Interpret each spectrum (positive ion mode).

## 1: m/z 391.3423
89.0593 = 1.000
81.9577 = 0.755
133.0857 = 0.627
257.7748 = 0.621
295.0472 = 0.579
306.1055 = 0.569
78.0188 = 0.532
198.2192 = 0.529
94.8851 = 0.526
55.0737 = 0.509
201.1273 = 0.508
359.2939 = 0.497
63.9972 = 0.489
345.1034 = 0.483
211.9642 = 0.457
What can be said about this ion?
The ion is C22H47O5+. A better scan would help confirm this. Retention 10.7 min.

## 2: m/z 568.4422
117.0540 = 1.000 [C5H9O3+]
87.0433 = 0.495 [C4H7O2+]
133.0856 = 0.296 [C6H13O3+]
89.0596 = 0.232 [C4H9O2+]
299.3132 = 0.229
71.0856 = 0.226 [C5H11+]
131.0704 = 0.197 [C6H11O3+]
341.3252 = 0.171
109.1008 = 0.108 [C8H13+]
300.0797 = 0.107
186.8948 = 0.102
535.1152 = 0.098
Annotation?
Likely formula C29H58O9 ([M+NH4]+, ion C29H62NO9+). A better scan would help confirm this. Retention 10.9 min.

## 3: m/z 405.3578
89.0591 = 1.000
133.0853 = 0.882
195.1220 = 0.626 [C8H19O5+]
151.0959 = 0.183 [C6H15O4+]
107.0695 = 0.177 [C4H11O3+]
71.0850 = 0.160 [C5H11+]
85.1005 = 0.144 [C6H13+]
177.1114 = 0.119
57.0695 = 0.100 [C4H9+]
373.2710 = 0.034
373.3078 = 0.027
348.1099 = 0.022
235.1458 = 0.021
78.9458 = 0.021
373.2295 = 0.021
263.1189 = 0.020
106.9823 = 0.018
Annotation?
[M+H]+ of C23H48O5; a weak lead is 2-[2-[2-(2-pentadecoxyethoxy)ethoxy]ethoxy]ethanol, CCCCCCCCCCCCCCCOCCOCCOCCOCCO or something close to it. Likely class: Organooxygen compounds. Retention 10.9 min.
Ranked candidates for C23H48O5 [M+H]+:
2-[2-[2-(2-pentadecoxyethoxy)ethoxy]ethoxy]ethanol, CCCCCCCCCCCCCCCOCCOCCOCCOCCO (0.69)
something else (0.31)

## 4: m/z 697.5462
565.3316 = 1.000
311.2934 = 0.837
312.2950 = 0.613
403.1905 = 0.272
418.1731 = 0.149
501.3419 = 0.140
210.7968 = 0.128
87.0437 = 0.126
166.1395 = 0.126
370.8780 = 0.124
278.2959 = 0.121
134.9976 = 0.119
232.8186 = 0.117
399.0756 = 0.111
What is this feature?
Ion formula probably C37H77O11+. Another ion of the same compound would help confirm this. Retention 11.1 min.

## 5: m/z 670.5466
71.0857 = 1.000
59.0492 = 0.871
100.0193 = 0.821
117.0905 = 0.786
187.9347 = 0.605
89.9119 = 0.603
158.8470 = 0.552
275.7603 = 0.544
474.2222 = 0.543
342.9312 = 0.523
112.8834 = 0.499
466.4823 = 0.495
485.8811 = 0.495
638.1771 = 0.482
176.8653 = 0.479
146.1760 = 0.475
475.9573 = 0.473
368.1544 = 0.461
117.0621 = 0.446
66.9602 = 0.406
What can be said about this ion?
The ion is C35H76NO10+. A better scan would help confirm this. Retention 11.1 min.

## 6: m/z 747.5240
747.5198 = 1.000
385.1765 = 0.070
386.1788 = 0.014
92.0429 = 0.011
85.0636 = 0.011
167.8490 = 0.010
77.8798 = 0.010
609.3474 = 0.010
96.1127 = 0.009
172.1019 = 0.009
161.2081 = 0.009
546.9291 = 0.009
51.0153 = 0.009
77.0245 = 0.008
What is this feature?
Ion formula probably C38H76NaO12+. Another ion of the same compound would help confirm this. Retention 11.2 min.

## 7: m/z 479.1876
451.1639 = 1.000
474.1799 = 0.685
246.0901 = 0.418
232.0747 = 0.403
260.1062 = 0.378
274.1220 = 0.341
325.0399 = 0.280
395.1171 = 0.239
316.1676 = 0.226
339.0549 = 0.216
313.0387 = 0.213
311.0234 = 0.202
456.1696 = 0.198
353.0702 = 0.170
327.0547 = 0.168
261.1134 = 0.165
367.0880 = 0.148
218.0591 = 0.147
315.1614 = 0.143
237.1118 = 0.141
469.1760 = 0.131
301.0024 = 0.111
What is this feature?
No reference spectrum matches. No formula scored well. Retention 11.4 min.

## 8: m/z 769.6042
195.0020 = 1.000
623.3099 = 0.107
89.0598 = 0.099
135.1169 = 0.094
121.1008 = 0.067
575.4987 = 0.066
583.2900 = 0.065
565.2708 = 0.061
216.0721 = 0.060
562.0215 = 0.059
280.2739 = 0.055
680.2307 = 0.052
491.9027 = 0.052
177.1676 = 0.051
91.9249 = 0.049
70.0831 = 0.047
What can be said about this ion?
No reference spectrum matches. No formula scored well. Low-mass fragments fit 121.1008 C9H13+, 89.0598 C4H9O2+. Retention 11.5 min.

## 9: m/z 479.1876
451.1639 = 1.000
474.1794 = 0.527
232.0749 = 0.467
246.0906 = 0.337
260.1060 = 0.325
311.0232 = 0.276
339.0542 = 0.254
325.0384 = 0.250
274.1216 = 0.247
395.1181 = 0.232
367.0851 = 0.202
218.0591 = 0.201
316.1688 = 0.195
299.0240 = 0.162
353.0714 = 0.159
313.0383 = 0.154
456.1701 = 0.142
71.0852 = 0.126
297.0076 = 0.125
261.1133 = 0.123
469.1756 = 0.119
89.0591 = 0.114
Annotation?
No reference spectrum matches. No formula scored well. Low-mass fragments fit 89.0591 C4H9O2+, 71.0852 C5H11+. Retention 11.6 min.

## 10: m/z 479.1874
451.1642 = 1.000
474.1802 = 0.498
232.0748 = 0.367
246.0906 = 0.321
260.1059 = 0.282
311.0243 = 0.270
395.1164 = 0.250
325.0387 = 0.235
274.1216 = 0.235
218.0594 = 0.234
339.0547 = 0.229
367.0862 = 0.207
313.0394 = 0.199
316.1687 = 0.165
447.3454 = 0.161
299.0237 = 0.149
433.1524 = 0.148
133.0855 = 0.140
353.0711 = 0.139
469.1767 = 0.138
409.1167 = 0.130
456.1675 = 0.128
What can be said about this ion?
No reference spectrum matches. No formula scored well. Low-mass fragments fit 133.0855 C6H13O3+. Retention 11.6 min.

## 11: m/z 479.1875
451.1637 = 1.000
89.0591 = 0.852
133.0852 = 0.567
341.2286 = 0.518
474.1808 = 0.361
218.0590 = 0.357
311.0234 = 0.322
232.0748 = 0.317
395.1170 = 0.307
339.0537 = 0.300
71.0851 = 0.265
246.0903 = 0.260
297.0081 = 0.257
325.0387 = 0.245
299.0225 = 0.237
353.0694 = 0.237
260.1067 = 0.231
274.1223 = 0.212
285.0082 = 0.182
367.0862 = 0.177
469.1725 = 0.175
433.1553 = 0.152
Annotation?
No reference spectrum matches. No formula scored well. Low-mass fragments fit 133.0852 C6H13O3+, 89.0591 C4H9O2+, 71.0851 C5H11+. Retention 11.8 min.

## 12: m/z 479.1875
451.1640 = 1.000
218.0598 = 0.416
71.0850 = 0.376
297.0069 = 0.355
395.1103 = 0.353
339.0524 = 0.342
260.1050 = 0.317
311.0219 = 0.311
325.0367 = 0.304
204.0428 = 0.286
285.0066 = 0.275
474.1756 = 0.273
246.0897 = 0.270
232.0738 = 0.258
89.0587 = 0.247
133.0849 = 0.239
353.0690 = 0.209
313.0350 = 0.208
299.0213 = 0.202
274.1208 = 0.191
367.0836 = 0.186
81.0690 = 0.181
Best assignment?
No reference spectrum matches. No formula scored well. Low-mass fragments fit 133.0849 C6H13O3+, 81.0690 C6H9+, 71.0850 C5H11+. Retention 12.1 min.

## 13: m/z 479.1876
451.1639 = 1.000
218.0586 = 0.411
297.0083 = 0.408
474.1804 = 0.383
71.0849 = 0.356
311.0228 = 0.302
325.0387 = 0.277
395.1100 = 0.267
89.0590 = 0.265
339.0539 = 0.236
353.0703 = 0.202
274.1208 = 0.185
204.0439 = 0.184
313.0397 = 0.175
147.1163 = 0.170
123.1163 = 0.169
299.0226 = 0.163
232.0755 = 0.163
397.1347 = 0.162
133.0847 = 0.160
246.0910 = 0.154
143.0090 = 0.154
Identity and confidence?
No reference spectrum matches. No formula scored well. Low-mass fragments fit 147.1163 C11H15+, 123.1163 C9H15+, 89.0590 C4H9O2+, 71.0849 C5H11+. Retention 12.1 min.

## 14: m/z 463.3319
351.2051 = 1.000 [C22H27N2O2+ (C8H16 lost)]
350.1974 = 0.830 [C22H26N2O2+•]
251.0804 = 0.494 [C15H11N2O2+]
463.3271 = 0.401 [C30H43N2O2+ (precursor)]
239.0806 = 0.145 [C14H11N2O2+]
364.2085 = 0.135
363.2034 = 0.044
445.3172 = 0.022
71.0849 = 0.012
Identity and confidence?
[M+H]+ of C30H42N2O2; a weak lead is 1,4-bis(octylamino)anthracene-9,10-dione, CCCCCCCCNc1ccc(NCCCCCCCC)c2c1C(=O)c1ccccc1C2=O or something close to it. Likely class: Anthracenes. Retention 12.8 min.
Ranked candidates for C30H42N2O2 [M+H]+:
1,4-bis(octylamino)anthracene-9,10-dione, CCCCCCCCNc1ccc(NCCCCCCCC)c2c1C(=O)c1ccccc1C2=O (0.26)
1,4-bis(2-ethylhexylamino)anthracene-9,10-dione, CCCCC(CC)CNc1ccc(NCC(CC)CCCC)c2c1C(=O)c1ccccc1C2=O (0.26)
something else (0.48)

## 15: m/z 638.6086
283.2620 = 1.000 [C18H35O2+]
311.2932 = 0.960 [C20H39O2+]
312.2967 = 0.131
284.2653 = 0.113
638.6016 = 0.060 [C40H80NO4+ (precursor)]
Identity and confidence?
Ion formula probably C40H80NO4+. Retention 13.2 min.

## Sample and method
Source given for the study: environmental samples
MS platform: LTQ Orbitrap Elite
Material: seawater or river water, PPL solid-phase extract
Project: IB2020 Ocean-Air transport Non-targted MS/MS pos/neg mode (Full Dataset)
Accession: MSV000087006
